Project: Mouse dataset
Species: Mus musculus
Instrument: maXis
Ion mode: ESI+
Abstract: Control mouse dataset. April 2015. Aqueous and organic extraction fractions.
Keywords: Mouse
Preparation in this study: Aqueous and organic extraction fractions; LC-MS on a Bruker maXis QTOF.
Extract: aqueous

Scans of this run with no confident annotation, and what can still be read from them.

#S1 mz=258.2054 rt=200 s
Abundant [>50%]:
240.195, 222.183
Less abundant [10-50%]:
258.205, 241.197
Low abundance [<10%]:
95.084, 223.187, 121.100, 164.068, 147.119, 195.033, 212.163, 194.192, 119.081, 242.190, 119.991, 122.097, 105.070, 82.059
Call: Ion C14H28NO3+, likely [M+H]+ of C14H27NO3; structure open. This scan alone may not settle the call.
Assigned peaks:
  212.163: C12H22NO2+ (loss of C2H6O)
  222.183: C14H24NO+ (loss of 2 H2O)
  240.195: C14H26NO2+ (loss of H2O)
  258.205: C14H28NO3+ (precursor)

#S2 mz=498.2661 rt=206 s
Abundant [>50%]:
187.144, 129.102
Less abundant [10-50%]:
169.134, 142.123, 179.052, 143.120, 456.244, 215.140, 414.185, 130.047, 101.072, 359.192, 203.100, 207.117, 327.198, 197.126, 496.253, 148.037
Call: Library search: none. No confident formula. Low-mass fragments fit 142.123 C8H16NO+, 101.072 C4H9N2O+.

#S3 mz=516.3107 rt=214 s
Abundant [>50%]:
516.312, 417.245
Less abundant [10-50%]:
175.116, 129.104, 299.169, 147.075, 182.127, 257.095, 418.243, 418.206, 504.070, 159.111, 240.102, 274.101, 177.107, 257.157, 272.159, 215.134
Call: Ion C22H42N7O7+, likely [M+H]+ of C22H41N7O7; structure open. This scan alone may not settle the call.
Assigned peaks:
  240.102: C15H14NO2+
  257.157: C6H21N6O5+
  272.159: C12H22N3O4+
  417.245: C17H33N6O6+ (loss of C5H9NO)
  418.243: C21H32N5O4+ (loss of CH10N2O3)
  516.312: C22H42N7O7+ (precursor)

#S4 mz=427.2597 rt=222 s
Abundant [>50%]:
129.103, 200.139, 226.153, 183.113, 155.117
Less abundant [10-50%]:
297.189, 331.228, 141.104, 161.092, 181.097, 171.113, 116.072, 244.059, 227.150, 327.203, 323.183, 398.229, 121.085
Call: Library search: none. No confident formula. Low-mass fragments fit 129.103 C6H13N2O+, 121.085 C5H13O3+.

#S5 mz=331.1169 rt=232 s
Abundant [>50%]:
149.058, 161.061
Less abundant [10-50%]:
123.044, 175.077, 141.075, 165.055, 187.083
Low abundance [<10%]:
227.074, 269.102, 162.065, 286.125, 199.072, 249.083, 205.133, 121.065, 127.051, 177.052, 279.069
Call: Tentative composition C18H19O6+. This scan alone may not settle the call. Much of the strong signal is not assigned to this ion.

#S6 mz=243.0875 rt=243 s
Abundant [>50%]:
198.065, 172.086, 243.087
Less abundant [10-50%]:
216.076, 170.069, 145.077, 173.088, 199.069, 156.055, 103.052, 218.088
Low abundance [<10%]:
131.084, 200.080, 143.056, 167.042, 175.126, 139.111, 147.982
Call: Likely lumichrome, Cc1cc2nc3[nH]c(=O)[nH]c(=O)c3nc2cc1C (C12H10N4O2, [M+H]+).
Assigned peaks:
  131.084: C10H11+
  143.056: C4H7N4O2+
  156.055: C9H6N3+ (loss of C3H5NO2)
  172.086: C10H10N3+ (loss of C2HNO2)
  198.065: C11H8N3O+ (loss of CH3NO)
  216.076: C11H10N3O2+ (loss of HCN)
  243.087: C12H11N4O2+ (precursor)
Possible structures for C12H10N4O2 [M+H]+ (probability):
  lumichrome, Cc1cc2nc3[nH]c(=O)[nH]c(=O)c3nc2cc1C (0.88)
  not listed (0.12)

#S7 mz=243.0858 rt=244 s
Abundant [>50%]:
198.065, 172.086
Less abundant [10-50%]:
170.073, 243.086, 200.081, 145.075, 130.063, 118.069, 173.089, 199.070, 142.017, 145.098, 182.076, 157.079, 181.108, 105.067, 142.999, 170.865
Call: Tentatively lumichrome, Cc1cc2nc3[nH]c(=O)[nH]c(=O)c3nc2cc1C (C12H10N4O2, [M+H]+).

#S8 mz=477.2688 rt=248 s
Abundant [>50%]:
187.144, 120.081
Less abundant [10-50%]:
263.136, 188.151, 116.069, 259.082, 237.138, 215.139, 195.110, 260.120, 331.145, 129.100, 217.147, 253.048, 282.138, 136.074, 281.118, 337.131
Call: Tentative composition C24H37N4O6+.
Assigned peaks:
  116.069: C5H10NO2+
  120.081: C8H10N+
  187.144: C9H19N2O2+
  215.139: C10H19N2O3+
  237.138: C16H17N2+
  253.048: C15H9O4+
  259.082: C12H11N4O3+
  260.120: C19H16O+•
  282.138: C22H18+•
  331.145: C21H19N2O2+

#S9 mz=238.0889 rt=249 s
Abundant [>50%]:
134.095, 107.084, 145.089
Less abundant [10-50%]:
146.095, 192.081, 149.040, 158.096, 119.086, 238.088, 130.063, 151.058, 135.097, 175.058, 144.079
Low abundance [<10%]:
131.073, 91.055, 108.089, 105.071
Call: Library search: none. No confident formula. Low-mass fragments fit 158.096 C11H12N+, 134.095 C9H12N+.

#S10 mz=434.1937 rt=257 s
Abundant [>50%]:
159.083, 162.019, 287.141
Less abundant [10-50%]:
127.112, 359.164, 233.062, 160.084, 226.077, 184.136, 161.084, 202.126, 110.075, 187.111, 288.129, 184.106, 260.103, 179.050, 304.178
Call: Ion C18H32N3O7S+, likely [M+H]+ of C18H31N3O7S; structure open. Class: Carboxylic acids and derivatives. This scan alone may not settle the call.
Assigned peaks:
  127.112: C8H15O+
  159.083: C8H15OS+
  179.050: C8H9N3S+•
  187.111: C13H15O+
  202.126: C10H20NOS+
  233.062: C13H13O2S+
  260.103: C15H16O4+•
  287.141: C13H23N2O3S+
  304.178: C17H24N2O3+•
  359.164: C16H27N2O5S+ (loss of C2H5NO2)
Possible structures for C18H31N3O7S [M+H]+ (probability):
  CCCCCC(=O)CCSCC(NC(=O)CCC(N)C(=O)O)C(=O)NCC(=O)O (in silico) (0.17)
  not listed (0.83)

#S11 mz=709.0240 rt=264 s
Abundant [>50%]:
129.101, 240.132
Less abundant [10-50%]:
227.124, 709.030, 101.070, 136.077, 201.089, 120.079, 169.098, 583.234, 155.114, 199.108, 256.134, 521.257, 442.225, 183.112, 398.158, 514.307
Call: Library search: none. No confident formula. Low-mass fragments fit 101.070 C4H9N2O+.

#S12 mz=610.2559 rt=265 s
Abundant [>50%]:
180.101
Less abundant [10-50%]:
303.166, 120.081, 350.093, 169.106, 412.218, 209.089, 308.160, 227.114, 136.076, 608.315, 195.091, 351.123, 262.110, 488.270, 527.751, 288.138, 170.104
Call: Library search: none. No confident formula. Low-mass fragments fit 136.076 C8H10NO+, 120.081 C8H10N+.

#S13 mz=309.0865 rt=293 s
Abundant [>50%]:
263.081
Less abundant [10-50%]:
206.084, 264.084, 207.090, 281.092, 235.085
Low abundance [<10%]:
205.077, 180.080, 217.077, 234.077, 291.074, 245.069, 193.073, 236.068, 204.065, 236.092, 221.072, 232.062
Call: Likely Flazin, O=C(O)c1cc2c([nH]c3ccccc32)c(-c2ccc(CO)o2)n1 (C17H12N2O4, [M+H]+). Class: Harmala alkaloids.
Assigned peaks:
  180.080: C13H10N+
  206.084: C14H10N2+•
  217.077: C15H9N2+ (loss of C2H4O4)
  235.085: C15H11N2O+ (loss of C2H2O3)
  245.069: C16H9N2O+ (loss of CH2O2 + H2O)
  263.081: C16H11N2O2+ (loss of CH2O2)
  281.092: C16H13N2O3+ (loss of CO)
  291.074: C17H11N2O3+ (loss of H2O)
Possible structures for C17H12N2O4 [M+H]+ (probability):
  Flazin, O=C(O)c1cc2c([nH]c3ccccc32)c(-c2ccc(CO)o2)n1 (0.80)
  not listed (0.20)

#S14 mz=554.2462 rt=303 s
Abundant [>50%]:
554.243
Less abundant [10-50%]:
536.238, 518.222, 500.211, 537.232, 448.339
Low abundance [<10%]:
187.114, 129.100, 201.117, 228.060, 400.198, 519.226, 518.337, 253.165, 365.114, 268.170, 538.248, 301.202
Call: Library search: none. Ranked ion formulas (unconfirmed): C27H35F3N3O6+ (score 0.11, explains 75%).

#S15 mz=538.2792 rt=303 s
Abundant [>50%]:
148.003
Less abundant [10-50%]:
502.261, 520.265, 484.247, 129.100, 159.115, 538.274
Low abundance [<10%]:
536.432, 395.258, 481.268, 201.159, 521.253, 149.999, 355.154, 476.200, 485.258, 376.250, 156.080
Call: Ion C26H45NNaO7S+, likely [M+Na]+ of C26H45NO7S; structure open.
Assigned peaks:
  149.999: C7H4NOS+
  156.080: C11H10N+
  376.250: C19H38NO4S+
  485.258: C25H41O7S+ (loss of CH4NNa)
  521.253: C26H42NaO7S+ (loss of NH3)
  538.274: C26H45NNaO7S+ (precursor)
Possible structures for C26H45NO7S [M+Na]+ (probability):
  taurohyocholic acid, CC(CCC(=O)NCCS(=O)(=O)O)C1CCC2C3C(O)C(O)C4CC(O)CCC4(C)C3CCC12C (0.09)
  CC(CCC(=O)NCCS(=O)(=O)O)C1CCC2C3(O)CCC4CC(O)CCC4(C)C3CC(O)C12C (0.03)
  not listed (0.88)
